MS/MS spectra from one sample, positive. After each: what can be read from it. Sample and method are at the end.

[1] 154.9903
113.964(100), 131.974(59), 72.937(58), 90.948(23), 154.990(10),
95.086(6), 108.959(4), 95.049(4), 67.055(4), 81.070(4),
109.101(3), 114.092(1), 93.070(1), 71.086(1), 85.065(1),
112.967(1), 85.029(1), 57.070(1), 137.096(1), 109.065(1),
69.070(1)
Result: Reads as inorganic or metal-containing ion. Estimated probability 0.80. Retention 311 s.

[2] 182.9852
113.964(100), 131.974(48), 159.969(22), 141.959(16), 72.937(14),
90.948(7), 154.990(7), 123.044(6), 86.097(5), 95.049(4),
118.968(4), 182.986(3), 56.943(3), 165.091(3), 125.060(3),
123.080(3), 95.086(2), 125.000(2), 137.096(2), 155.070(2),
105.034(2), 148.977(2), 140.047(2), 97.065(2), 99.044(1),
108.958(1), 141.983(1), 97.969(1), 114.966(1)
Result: Reads as inorganic or metal-containing ion. Estimated probability 0.80. Retention 314 s.

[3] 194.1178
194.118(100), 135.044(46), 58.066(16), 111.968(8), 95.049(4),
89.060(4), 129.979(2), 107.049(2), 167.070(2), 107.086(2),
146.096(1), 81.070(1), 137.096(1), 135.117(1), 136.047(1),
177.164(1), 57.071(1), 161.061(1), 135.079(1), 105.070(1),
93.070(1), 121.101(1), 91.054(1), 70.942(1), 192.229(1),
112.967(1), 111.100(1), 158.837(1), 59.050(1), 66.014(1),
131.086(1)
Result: Neutral losses: C3H9N to 135.044. [M]+ of C11H16NO2; best candidate, uncertain: (4-carboxyphenyl)methyl-trimethylazanium, C[N+](C)(C)Cc1ccc(C(=O)O)cc1. Estimated probability 0.55. Retention 318 s.
Structure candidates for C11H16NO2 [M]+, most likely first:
  (4-carboxyphenyl)methyl-trimethylazanium, C[N+](C)(C)Cc1ccc(C(=O)O)cc1: 0.55
  (3-carboxyphenyl)methyl-trimethylazanium, C[N+](C)(C)Cc1cccc(C(=O)O)c1: 0.06
  none of these: 0.39

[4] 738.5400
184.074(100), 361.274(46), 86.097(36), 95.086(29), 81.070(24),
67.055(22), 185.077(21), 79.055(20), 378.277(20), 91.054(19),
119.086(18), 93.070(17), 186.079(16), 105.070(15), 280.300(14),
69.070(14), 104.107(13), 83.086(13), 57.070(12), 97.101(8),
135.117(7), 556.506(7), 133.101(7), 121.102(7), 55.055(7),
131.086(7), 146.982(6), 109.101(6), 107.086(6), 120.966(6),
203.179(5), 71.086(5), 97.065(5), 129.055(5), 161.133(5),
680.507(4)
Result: Tentatively the lipid PC O-34:5 (C42H76NO7P, [M+H]+). Estimated probability 0.68. Retention 321 s.

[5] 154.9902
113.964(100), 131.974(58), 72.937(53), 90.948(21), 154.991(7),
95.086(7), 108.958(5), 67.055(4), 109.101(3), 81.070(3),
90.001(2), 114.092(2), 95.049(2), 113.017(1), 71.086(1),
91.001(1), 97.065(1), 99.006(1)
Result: Reads as inorganic or metal-containing ion. Estimated probability 0.80. Retention 323 s.

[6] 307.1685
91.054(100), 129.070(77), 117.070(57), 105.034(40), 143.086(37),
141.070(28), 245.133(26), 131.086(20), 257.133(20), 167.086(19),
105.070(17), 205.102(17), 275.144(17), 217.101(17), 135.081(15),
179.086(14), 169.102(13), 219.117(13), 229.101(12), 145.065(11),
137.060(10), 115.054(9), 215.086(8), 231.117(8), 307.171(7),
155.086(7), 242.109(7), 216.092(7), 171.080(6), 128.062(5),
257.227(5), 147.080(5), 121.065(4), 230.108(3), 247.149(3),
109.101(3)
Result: Neutral losses: CH4O to 275.144. Fragments: 129.070 C10H9+, 91.054 C7H7+. Ion C21H23O2+, likely [M+H]+ of C21H22O2; structure open. Estimated probability 0.75. Retention 324 s.

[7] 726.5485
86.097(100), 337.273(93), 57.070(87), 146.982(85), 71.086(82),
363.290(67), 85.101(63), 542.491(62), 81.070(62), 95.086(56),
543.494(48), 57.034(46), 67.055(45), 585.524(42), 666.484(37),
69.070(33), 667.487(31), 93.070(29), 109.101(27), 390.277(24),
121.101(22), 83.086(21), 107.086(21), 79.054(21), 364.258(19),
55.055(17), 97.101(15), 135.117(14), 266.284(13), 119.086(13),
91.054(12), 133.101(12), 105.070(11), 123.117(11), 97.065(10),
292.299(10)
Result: Low-mass fragments fit 86.097 C5H12N+, 85.101 C6H13+, 81.070 C6H9+, 71.086 C5H11+, 57.070 C4H9+. Often a marker: 86.097 (leucine or isoleucine immonium); isomers are possible. No formula scored well. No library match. Retention 334 s.

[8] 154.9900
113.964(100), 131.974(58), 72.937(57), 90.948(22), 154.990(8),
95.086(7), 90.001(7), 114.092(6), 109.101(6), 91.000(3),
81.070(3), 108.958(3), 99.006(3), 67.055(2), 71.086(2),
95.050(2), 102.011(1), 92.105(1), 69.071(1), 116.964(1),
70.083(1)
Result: Reads as inorganic or metal-containing ion. Estimated probability 0.80. Retention 334 s.

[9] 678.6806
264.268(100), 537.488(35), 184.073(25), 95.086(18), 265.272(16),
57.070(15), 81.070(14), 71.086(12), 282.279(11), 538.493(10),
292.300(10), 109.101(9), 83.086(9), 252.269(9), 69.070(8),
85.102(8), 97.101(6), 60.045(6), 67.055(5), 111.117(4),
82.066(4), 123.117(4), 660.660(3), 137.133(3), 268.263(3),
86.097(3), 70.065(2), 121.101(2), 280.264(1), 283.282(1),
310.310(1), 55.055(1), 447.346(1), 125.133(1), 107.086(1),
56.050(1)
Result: Low-mass fragments fit 109.101 C8H13+, 95.086 C7H11+, 81.070 C6H9+, 71.086 C5H11+, 57.070 C4H9+. No formula scored well. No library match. Retention 340 s.

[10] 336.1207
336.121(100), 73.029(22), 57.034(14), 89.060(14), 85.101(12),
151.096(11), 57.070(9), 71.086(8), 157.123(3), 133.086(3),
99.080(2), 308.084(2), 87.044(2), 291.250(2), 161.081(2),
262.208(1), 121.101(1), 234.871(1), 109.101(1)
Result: Likely Coumarin 314, CCOC(=O)c1cc2cc3c4c(c2oc1=O)CCCN4CCC3 (C18H19NO4, [M+Na]+). Estimated probability 0.70. Retention 345 s.
Structure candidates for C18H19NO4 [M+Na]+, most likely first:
  Coumarin 314, CCOC(=O)c1cc2cc3c4c(c2oc1=O)CCCN4CCC3: 0.70
  none of these: 0.30

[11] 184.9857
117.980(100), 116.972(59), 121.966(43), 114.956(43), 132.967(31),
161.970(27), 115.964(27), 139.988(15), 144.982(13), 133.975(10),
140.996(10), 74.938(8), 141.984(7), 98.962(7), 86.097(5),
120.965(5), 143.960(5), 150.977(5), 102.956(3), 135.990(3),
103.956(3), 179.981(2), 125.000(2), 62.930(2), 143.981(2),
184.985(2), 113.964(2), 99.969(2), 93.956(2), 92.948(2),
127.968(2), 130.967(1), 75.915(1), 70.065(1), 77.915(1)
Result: Reads as inorganic or metal-containing ion. Estimated probability 0.80. Retention 347 s.

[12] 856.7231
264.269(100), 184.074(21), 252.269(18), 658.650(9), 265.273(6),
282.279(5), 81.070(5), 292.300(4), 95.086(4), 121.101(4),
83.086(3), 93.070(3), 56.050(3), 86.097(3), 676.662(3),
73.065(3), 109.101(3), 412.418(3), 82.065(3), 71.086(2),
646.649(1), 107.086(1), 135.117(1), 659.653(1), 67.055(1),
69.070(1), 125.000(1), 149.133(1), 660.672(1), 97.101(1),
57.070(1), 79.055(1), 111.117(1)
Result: Probably HexCer 44:1;O3, C50H97NO9, as [M+H]+. Estimated probability 0.88. Retention 350 s.

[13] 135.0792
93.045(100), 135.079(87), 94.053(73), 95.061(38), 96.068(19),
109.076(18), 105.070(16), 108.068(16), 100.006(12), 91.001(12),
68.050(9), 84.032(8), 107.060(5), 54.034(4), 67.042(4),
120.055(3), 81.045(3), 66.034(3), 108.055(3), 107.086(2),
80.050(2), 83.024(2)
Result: Neutral losses: HCN to 108.068, CH2O to 105.070. Low-mass fragments fit 105.070 C8H9+, 95.061 C5H7N2+, 93.045 C5H5N2+, 68.050 C4H6N+. No formula scored well. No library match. Retention 355 s.

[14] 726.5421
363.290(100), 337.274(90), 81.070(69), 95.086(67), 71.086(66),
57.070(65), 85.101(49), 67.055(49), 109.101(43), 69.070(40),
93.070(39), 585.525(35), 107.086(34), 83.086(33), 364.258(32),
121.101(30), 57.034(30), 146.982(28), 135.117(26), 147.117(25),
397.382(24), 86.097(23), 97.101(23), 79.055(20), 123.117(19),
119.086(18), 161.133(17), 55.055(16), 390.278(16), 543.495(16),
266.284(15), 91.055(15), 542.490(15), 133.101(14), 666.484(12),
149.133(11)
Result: Neutral losses: C2H8NO4P to 585.525. Fragments: 363.290 C23H39O3+, 337.274 C21H37O3+, 95.086 C7H11+, 81.070 C6H9+. Probably PE O-36:4, C41H76NO7P, as [M+H]+. Estimated probability 0.90. Retention 355 s.

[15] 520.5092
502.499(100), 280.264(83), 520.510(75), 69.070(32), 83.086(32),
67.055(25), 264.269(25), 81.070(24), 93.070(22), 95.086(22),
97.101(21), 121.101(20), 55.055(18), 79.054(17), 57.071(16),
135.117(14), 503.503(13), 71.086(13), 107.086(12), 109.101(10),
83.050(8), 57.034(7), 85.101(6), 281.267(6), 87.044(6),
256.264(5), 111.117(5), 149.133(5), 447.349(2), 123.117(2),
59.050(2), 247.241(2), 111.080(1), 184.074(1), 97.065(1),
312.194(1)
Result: Neutral losses: H2O to 502.499. Assigned ions: 502.499 C34H64NO+, 280.264 C18H34NO+, 264.269 C18H34N+, 83.086 C6H11+, 69.070 C5H9+, 67.055 C5H7+. Ion C34H66NO2+, likely [M+H-H2O]+ of C34H67NO3; structure open. Estimated probability 0.72. Retention 356 s.

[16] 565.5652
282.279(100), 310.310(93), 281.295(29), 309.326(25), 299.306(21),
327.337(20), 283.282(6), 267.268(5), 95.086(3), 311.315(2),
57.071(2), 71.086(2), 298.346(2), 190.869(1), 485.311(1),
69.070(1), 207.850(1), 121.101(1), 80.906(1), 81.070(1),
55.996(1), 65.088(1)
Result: Fragments: 310.310 C20H40NO+, 282.279 C18H36NO+. Likely N-[2-(hexadecanoylamino)ethyl]octadecanamide, CCCCCCCCCCCCCCCCCC(=O)NCCNC(=O)CCCCCCCCCCCCCCC or a close isomer (C36H72N2O2, [M+H]+). Likely class: Fatty Acyls. Estimated probability 0.73. Retention 358 s.
Structure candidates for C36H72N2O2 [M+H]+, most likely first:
  N-[2-(hexadecanoylamino)ethyl]octadecanamide, CCCCCCCCCCCCCCCCCC(=O)NCCNC(=O)CCCCCCCCCCCCCCC: 0.73
  none of these: 0.27

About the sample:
Species: Homo sapiens
Acquired on: Q Exactive
Method: C18 positive ESI, Q Exactive
Title: Amerindians UrbanizationGradient
Keywords: feces, urine, skin, urban
